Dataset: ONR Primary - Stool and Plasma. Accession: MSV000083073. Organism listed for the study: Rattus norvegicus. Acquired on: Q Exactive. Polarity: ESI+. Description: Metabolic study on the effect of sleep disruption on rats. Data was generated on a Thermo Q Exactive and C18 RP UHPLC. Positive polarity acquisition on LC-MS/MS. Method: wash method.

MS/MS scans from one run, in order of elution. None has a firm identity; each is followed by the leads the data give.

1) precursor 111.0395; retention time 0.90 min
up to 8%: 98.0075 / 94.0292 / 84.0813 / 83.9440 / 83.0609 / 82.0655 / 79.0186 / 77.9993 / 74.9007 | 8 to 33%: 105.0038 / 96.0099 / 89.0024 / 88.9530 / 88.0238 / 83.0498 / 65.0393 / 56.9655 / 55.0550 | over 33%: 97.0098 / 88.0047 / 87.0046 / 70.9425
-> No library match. No confident formula.

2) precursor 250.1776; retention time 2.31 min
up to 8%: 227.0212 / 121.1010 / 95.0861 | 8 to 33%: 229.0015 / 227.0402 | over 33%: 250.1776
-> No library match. No confident formula.

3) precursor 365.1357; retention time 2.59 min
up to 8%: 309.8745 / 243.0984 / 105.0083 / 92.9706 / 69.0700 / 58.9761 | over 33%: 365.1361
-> Tentative composition C20H22NaO5+.

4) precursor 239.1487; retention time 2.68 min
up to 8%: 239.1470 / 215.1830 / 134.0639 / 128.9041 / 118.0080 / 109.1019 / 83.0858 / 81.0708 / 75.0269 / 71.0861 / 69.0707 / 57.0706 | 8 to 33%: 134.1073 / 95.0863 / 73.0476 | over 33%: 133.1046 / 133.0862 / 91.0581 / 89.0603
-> Tentatively pentaethylene glycol, OCCOCCOCCOCCOCCO (C10H22O6, [M+H]+). (p = 0.56).
Structure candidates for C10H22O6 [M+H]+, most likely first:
  0.56 pentaethylene glycol, OCCOCCOCCOCCOCCO
  0.44 other
Fragment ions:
  m/z 57.0706 C4H9+
  m/z 69.0707 C5H9+
  m/z 71.0861 C5H11+
  m/z 81.0708 C6H9+
  m/z 83.0858 C6H11+
  m/z 89.0603 C4H9O2+
  m/z 95.0863 C7H11+
  m/z 109.1019 C8H13+
  m/z 133.0862 C6H13O3+
  m/z 239.1470 precursor

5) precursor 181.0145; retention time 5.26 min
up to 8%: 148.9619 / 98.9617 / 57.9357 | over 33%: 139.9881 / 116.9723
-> Reads as inorganic or metal-containing ion. (p = 0.80)

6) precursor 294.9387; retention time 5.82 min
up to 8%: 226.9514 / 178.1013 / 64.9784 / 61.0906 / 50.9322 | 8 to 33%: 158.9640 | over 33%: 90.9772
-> Reads as inorganic or metal-containing ion. (p = 0.80)

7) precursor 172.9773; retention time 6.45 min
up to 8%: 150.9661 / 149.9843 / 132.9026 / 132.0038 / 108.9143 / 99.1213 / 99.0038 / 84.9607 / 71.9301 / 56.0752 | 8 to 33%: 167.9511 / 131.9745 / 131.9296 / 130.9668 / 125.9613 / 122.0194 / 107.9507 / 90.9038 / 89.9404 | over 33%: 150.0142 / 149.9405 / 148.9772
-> Reads as inorganic or metal-containing ion. (p = 0.80)

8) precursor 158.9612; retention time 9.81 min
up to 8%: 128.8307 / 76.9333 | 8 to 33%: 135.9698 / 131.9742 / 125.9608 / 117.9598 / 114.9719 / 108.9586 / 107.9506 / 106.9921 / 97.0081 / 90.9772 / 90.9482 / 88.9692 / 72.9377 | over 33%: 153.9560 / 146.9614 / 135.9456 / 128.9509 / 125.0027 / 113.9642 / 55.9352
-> Reads as inorganic or metal-containing ion. (p = 0.80)

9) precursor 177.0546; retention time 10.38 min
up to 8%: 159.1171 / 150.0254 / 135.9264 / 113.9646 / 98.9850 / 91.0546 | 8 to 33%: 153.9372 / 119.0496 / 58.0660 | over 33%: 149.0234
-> Tentatively Monoethyl phthalate, CCOC(=O)c1ccccc1C(=O)O (C10H10O4, [M+H-H2O]+). The call may need more than this one scan. (p = 0.51).
Structure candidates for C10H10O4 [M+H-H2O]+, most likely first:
  0.51 Monoethyl phthalate, CCOC(=O)c1ccccc1C(=O)O
  0.49 other
Fragment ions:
  m/z 91.0546 C7H7+ (C3H2O3 lost)
  m/z 119.0496 C8H7O+ (C2H2O2 lost)
  m/z 149.0234 C8H5O3+ (C2H4 lost)

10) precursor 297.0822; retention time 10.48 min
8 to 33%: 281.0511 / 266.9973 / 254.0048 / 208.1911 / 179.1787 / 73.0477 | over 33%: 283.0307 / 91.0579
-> Reads as iron adduct ion (FeC10H25O4S+). (p = 0.68)

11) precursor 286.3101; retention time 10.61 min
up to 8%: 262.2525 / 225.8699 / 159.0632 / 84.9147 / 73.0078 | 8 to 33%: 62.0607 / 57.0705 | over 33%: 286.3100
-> C18H40NO+; most likely C18H39NO as [M+H]+. No structure assigned.

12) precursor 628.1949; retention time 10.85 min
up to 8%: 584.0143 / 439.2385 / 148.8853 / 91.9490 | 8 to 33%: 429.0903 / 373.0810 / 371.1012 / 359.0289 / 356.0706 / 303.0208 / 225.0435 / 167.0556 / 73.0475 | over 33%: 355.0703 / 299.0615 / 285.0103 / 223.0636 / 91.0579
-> Reads as siloxane background ion. (p = 0.95)

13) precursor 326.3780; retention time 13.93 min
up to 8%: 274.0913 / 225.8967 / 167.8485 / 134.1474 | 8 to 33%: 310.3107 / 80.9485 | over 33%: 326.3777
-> Tentative composition C22H48N+.

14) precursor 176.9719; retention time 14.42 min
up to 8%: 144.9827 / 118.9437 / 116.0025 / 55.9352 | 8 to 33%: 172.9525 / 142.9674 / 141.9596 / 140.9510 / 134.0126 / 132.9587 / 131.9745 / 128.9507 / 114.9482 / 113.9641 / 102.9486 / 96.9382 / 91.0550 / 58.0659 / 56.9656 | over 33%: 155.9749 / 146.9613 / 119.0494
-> Reads as inorganic or metal-containing ion. (p = 0.80)
